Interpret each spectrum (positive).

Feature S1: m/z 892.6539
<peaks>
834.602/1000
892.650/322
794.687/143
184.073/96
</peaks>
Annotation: Composition C48H94NO11S+; not identified further. A better scan would help confirm this. Some main peaks are unassigned, so the spectrum may be mixed. Eluted at 7.1 min.

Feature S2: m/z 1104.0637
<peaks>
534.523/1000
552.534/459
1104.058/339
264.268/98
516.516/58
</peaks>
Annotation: Tentative composition C70H139N2O6+. Some main peaks are unassigned, so the spectrum may be mixed. Eluted at 7.1 min.

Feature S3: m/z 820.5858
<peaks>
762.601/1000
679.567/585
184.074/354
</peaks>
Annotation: Tentative composition C47H83NO8P+. Eluted at 7.3 min.

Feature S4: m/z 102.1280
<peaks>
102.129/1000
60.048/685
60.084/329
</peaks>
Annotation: Tentative composition C6H16N+. Eluted at 7.1 min.

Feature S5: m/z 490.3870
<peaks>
490.386/1000 C30H52NO4+ (precursor)
100.113/724 C6H14N+
473.395/121
83.086/89 C6H11+
207.105/76 C15H13N+•
391.288/34
162.030/30
</peaks>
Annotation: Tentative composition C30H52NO4+. (p = 0.53). Eluted at 7.1 min.

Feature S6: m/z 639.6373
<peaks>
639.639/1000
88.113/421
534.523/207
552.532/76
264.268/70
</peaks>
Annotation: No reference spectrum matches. Ranked ion formulas (unconfirmed): C40H83N2O3+ (score 0.14, explains 52%). Low-mass fragments fit 88.113 C5H14N+. Eluted at 7.1 min.

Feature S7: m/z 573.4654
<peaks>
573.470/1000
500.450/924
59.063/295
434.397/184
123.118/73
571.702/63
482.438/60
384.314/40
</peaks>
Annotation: Tentative composition C35H66KO3+. Another ion of the same compound would help confirm this. Eluted at 7.3 min.

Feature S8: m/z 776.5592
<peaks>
385.273/1000
776.556/912 C45H79NO7P+ (precursor)
392.292/892 C20H43NO4P+
635.538/595
508.282/167 C27H43NO6P+
758.547/110 C45H77NO6P+
307.300/98 C21H39O+
294.316/91 C20H40N+
466.328/45 C23H49NO6P+
774.080/40
</peaks>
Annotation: A weak lead: PE O-40:7, C45H78NO7P, [M+H]+. (p = 0.51). Eluted at 7.2 min.

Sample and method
Run type: pooled QC
Title: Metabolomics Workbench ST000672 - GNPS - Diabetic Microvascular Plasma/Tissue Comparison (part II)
